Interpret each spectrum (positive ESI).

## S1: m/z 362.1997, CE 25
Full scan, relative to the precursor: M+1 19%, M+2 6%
Masse 223.1693, Int. 100 = C14H23O2+ (loss of C3H9NO3S)
Masse 99.0440, Int. 73 = C5H7O2+
Masse 362.2006, Int. 71 = C17H32NO5S+ (precursor)
Masse 344.1893, Int. 56 = C17H30NO4S+ (loss of H2O)
Masse 122.0270, Int. 49 = C3H8NO2S+
Masse 205.1585, Int. 46 = C14H21O+ (loss of C3H11NO4S)
Masse 202.0777, Int. 40
Masse 163.1476, Int. 39 = C12H19+ (loss of C5H13NO5S)
Masse 187.1476, Int. 38 = C14H19+ (loss of C3H13NO5S)
Masse 117.0546, Int. 36 = C5H9O3+
ID: Ion formula probably C17H32NO5S+. Confidence 0.70. Retention 14.1 min.

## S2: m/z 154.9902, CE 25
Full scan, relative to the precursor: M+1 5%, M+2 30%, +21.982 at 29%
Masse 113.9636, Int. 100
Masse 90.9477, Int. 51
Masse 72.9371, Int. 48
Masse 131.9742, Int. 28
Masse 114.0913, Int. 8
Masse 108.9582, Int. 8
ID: Reads as inorganic or metal-containing ion. Confidence 0.80. Retention 13.3 min.

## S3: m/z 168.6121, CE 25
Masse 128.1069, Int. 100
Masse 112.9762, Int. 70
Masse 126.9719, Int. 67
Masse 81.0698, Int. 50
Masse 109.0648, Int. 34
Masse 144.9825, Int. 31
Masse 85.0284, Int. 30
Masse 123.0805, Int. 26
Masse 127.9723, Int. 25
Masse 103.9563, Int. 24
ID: No confident formula. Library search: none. Retention 14.1 min.

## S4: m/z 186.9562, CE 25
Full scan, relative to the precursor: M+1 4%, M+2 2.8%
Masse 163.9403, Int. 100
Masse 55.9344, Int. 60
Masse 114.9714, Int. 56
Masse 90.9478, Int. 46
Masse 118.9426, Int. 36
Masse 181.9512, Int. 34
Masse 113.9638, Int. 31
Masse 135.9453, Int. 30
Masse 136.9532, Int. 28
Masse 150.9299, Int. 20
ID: Reads as inorganic or metal-containing ion. Confidence 0.65. Retention 13.8 min.

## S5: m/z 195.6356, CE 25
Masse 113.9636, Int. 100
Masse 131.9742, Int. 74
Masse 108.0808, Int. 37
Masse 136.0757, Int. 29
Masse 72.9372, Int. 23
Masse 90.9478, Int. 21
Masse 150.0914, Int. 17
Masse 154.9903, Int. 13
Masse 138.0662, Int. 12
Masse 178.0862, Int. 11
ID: No confident formula. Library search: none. The spectrum may be mixed. Retention 13.6 min.

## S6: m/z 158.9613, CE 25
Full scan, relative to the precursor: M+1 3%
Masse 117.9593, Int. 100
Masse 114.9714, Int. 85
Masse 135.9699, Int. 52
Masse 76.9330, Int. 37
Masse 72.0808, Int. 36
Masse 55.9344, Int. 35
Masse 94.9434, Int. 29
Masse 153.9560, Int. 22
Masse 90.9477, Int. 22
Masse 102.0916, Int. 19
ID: Reads as inorganic or metal-containing ion. Confidence 0.80. Retention 14.2 min.

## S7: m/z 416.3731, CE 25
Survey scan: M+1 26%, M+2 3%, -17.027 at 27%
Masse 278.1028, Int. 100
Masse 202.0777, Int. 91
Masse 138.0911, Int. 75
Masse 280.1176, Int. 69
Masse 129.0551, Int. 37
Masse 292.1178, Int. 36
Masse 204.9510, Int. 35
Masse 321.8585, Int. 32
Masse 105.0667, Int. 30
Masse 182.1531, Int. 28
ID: Ion formula probably C24H50NO4+. A better scan would help confirm this. Much of the strong signal is not assigned to this ion. Retention 13.9 min.

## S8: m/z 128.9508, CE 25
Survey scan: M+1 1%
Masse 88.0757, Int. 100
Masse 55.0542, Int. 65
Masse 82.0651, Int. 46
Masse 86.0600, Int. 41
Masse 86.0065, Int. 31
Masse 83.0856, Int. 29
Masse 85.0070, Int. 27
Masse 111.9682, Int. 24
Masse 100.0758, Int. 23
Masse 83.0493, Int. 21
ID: No confident formula. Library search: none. Retention 14.1 min.

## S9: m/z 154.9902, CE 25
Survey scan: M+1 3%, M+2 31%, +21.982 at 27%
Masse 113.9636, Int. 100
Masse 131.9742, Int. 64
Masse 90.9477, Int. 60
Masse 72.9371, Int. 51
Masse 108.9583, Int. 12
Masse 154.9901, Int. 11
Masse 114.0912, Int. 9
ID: Reads as inorganic or metal-containing ion. Confidence 0.80. Retention 13.7 min.

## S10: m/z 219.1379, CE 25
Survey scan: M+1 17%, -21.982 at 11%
Masse 177.0909, Int. 100 = C11H13O2+ (loss of C3H6)
Masse 219.1379, Int. 90 = C14H19O2+ (precursor)
Masse 164.0831, Int. 32 = C10H12O2+•
Masse 114.9714, Int. 29
Masse 202.0777, Int. 22
Masse 163.0750, Int. 17 = C10H11O2+ (loss of C4H8)
Masse 192.0655, Int. 11
Masse 150.9365, Int. 9
Masse 200.0280, Int. 9
Masse 150.9245, Int. 9
ID: Ion formula probably C14H19O2+. Confidence 0.76. Retention 14.1 min.
Possible structures for C14H18O2 [M+H]+ (probability): 2-methyl-5-propan-2-yl-2-prop-1-en-2-yl-1,3-benzodioxole, C=C(C)C1(C)Oc2ccc(C(C)C)cc2O1 12%; 4,7-dimethyl-2,3,4,7,8,9-hexahydropyrano[3,2-h]chromene, CC1CCOc2c1ccc1c2OCCC1C 4%; other 84%

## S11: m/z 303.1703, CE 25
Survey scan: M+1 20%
Masse 180.1018, Int. 100 = C10H14NO2+ (loss of C7H9NO)
Masse 285.1234, Int. 80
Masse 258.1125, Int. 64 = C15H16NO3+ (loss of C2H7N)
Masse 257.1285, Int. 28 = C15H17N2O2+ (loss of C2H6O)
Masse 243.1126, Int. 23 = C14H15N2O2+ (loss of C3H8O)
Masse 124.0757, Int. 19 = C7H10NO+ (loss of C10H13NO2)
Masse 286.1263, Int. 18
Masse 192.9946, Int. 12
Masse 286.1076, Int. 8
Masse 303.1701, Int. 8 = C17H23N2O3+ (precursor)
ID: Ion formula probably C17H23N2O3+. A better scan would help confirm this. Confidence 0.76. Retention 13.4 min.

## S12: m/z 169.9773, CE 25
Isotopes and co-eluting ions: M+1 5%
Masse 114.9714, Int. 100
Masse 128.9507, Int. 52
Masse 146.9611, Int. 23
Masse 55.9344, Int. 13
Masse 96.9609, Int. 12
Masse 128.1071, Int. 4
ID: Reads as inorganic or metal-containing ion. Confidence 0.80. Retention 14.1 min.

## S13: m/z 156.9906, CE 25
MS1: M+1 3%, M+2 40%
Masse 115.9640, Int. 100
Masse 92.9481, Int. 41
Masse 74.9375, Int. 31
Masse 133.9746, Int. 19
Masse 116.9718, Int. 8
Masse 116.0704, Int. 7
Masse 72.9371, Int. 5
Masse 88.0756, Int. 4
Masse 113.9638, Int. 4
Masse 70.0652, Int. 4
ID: Reads as inorganic or metal-containing ion. Confidence 0.80. Retention 14.3 min.

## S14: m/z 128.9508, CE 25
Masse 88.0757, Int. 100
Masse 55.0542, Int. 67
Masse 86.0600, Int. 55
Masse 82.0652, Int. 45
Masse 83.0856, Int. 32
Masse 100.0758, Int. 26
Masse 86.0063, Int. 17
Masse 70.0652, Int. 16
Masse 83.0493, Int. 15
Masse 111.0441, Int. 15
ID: No confident formula. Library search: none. Retention 13.3 min.

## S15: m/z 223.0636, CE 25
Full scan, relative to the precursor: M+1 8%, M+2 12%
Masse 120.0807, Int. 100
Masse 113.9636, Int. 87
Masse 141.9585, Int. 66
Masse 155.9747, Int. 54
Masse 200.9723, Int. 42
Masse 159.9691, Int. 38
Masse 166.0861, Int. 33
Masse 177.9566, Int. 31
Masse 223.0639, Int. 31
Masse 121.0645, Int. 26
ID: Reads as inorganic or metal-containing ion. A better scan would help confirm this. Confidence 0.78. Retention 14.2 min.

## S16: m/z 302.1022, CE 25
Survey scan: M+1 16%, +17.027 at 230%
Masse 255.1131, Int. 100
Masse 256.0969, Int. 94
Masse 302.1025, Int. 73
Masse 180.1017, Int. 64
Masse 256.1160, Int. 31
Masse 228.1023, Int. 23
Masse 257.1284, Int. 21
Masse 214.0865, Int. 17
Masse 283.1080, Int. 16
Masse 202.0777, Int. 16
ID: Ion formula C16H16NO5+; adduct and structure open. This ion alone may not settle the call. Retention 13.6 min.

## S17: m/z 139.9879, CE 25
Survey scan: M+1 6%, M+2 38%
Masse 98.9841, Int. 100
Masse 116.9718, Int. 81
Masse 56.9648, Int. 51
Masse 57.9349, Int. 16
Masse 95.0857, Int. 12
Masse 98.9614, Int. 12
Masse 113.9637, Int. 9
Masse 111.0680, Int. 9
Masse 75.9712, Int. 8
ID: Reads as inorganic or metal-containing ion. Confidence 0.80. Retention 13.8 min.

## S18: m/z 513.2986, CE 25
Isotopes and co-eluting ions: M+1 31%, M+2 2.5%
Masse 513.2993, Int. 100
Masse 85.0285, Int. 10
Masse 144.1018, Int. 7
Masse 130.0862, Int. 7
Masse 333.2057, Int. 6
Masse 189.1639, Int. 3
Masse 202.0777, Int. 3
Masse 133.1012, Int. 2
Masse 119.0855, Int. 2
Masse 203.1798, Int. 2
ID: Ranked ion formulas (unconfirmed): C26H45N2O6S+ 0.59. Assuming C26H45N2O6S+: peaks explained: 333.2057 C20H29O4+, 203.1798 C15H23+, 189.1639 C14H21+, 144.1018 C7H14NO2+, 133.1012 C10H13+, 130.0862 C6H12NO2+, 119.0855 C9H11+, 85.0285 C4H5O2+. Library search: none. Retention 14.1 min.

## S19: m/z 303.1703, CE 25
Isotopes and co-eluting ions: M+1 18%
Masse 180.1019, Int. 100 = C10H14NO2+ (loss of C7H9NO)
Masse 124.0758, Int. 18 = C7H10NO+ (loss of C10H13NO2)
Masse 256.0969, Int. 10
Masse 257.1285, Int. 10 = C15H17N2O2+ (loss of C2H6O)
Masse 303.1702, Int. 8 = C17H23N2O3+ (precursor)
Masse 181.1054, Int. 6
Masse 194.9406, Int. 6
Masse 202.0777, Int. 6
Masse 256.1154, Int. 5
ID: Ion formula probably C17H23N2O3+. A better scan would help confirm this. Confidence 0.74. Retention 14.2 min.

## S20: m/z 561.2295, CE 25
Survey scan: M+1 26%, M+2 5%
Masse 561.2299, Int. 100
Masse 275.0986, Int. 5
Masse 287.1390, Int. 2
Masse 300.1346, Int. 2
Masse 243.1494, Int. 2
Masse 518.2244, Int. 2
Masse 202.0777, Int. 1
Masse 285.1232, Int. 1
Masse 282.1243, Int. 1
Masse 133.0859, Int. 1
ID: Precursor loses HNCO to 518.2244. Low-mass fragments fit 133.0859 C6H13O3+. Possible markers: 133.0859 (polyethylene glycol unit). No confident formula. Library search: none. Retention 13.5 min.

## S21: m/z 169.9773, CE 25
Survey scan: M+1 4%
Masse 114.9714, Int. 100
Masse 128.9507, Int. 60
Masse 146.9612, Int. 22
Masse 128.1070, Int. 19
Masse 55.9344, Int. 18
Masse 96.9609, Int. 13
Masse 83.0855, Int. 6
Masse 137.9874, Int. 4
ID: Reads as inorganic or metal-containing ion. Confidence 0.80. Retention 13.6 min.

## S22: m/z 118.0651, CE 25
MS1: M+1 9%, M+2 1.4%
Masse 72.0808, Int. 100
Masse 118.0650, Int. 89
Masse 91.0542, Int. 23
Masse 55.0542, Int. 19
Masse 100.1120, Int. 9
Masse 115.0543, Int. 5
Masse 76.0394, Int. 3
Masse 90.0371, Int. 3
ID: Ion formula C8H8N+; adduct and structure open. Retention 14.2 min.

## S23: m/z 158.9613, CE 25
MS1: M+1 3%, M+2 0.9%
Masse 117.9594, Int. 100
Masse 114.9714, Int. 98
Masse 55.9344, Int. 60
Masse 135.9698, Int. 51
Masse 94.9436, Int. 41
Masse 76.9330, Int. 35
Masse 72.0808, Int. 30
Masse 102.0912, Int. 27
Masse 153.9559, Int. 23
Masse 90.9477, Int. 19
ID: Reads as inorganic or metal-containing ion. Confidence 0.80. Retention 13.7 min.

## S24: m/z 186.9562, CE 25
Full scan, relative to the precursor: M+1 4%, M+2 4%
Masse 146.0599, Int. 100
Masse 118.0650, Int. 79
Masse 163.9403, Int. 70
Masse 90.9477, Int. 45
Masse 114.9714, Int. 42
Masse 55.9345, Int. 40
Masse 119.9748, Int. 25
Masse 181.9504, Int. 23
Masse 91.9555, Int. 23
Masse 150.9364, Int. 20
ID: Reads as inorganic or metal-containing ion. Confidence 0.80. Retention 14.3 min.

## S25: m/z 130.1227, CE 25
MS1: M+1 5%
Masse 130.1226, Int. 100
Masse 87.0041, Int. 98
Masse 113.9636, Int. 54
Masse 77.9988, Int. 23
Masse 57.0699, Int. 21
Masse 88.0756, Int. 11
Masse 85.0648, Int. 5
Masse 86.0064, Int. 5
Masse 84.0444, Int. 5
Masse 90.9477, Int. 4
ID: Ion C7H16NO+, likely [M+H]+ of C7H15NO; structure open. Much of the strong signal is not assigned to this ion. Retention 14.1 min.

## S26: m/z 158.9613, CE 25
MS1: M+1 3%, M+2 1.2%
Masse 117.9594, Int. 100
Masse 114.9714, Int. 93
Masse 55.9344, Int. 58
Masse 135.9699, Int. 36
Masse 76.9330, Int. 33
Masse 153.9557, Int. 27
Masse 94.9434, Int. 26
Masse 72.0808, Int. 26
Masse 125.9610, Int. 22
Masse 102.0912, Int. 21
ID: Reads as inorganic or metal-containing ion. Confidence 0.80. Retention 13.4 min.

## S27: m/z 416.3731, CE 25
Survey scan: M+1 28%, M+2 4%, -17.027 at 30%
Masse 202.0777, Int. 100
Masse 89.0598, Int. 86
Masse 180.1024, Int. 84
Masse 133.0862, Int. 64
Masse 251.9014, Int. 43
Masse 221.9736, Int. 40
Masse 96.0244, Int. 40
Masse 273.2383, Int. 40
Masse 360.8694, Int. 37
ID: Ion formula probably C24H50NO4+. Retention 13.3 min.

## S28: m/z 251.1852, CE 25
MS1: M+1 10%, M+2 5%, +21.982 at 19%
Masse 59.0492, Int. 100 = C3H7O+ (loss of C9H20O4)
Masse 202.0777, Int. 23
Masse 117.0908, Int. 20 = C6H13O2+ (loss of C6H14O3)
Masse 98.9843, Int. 12
Masse 116.9739, Int. 7
Masse 196.9651, Int. 7
Masse 245.1732, Int. 7
Masse 149.1237, Int. 7
Masse 73.8910, Int. 6
ID: Tentatively Tetrapropylene glycol, CC(O)COC(C)COC(C)COC(C)CO (C12H26O5, [M+H]+). A better scan would help confirm this. Confidence 0.53. Retention 13.4 min.
Possible structures for C12H26O5 [M+H]+ (probability): Tetrapropylene glycol, CC(O)COC(C)COC(C)COC(C)CO 53%; CC(O)COC(C)COCC(C)OCC(C)O 3%; other 44%

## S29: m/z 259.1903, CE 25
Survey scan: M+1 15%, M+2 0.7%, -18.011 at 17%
Masse 129.0545, Int. 100 = C6H9O3+ (loss of C8H18O)
Masse 111.0440, Int. 88 = C6H7O2+ (loss of C8H20O2)
Masse 101.0597, Int. 85 = C5H9O2+ (loss of C9H18O2)
Masse 147.0650, Int. 71 = C6H11O4+ (loss of C8H16)
Masse 212.9512, Int. 51
Masse 217.9566, Int. 38
Masse 202.0777, Int. 27
Masse 194.9403, Int. 26
Masse 69.0336, Int. 23 = C4H5O+ (loss of C10H22O3)
Masse 184.9560, Int. 22
ID: [M+H]+ of C14H26O4; probably Mono(2-ethylhexyl) adipate, CCCCC(CC)COC(=O)CCCCC(=O)O or a near isomer. Confidence 0.79. Retention 13.8 min.
Possible structures for C14H26O4 [M+H]+ (probability): Mono(2-ethylhexyl) adipate, CCCCC(CC)COC(=O)CCCCC(=O)O 19%; Diisobutyl adipate, CC(C)COC(=O)CCCCC(=O)OCC(C)C 4%; other 77%

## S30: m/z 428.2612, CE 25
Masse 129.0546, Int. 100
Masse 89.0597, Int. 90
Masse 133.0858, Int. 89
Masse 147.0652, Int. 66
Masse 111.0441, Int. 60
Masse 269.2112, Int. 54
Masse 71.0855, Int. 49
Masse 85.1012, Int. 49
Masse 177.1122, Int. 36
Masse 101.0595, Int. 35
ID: Low-mass fragments fit 147.0652 C6H11O4+, 133.0858 C6H13O3+, 129.0546 C6H9O3+, 111.0441 C6H7O2+, 101.0595 C5H9O2+, 89.0597 C4H9O2+, 85.1012 C6H13+, 71.0855 C5H11+. Possible markers: 133.0858 (polyethylene glycol unit), 89.0597 (polyethylene glycol unit). Ranked ion formulas (unconfirmed): C20H39NNaO7+ 0.15. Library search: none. The spectrum may be mixed. Retention 13.5 min.

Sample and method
Organism: Homo sapiens
Mass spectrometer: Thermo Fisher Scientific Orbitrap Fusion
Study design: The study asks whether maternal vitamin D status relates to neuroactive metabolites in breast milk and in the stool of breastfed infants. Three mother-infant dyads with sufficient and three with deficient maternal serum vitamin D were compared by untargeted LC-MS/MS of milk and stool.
Clinical group: maternal vitamin D sufficient (25-D >45 ng/mL)
Extract: methanol
Material: infant stool
Sample: chromatography: Reversed phase; Phenomenex Luna C18 (100 mm x 1 mm, 3-micron, 100 angstrom Pore); vitamin d status: High
Project: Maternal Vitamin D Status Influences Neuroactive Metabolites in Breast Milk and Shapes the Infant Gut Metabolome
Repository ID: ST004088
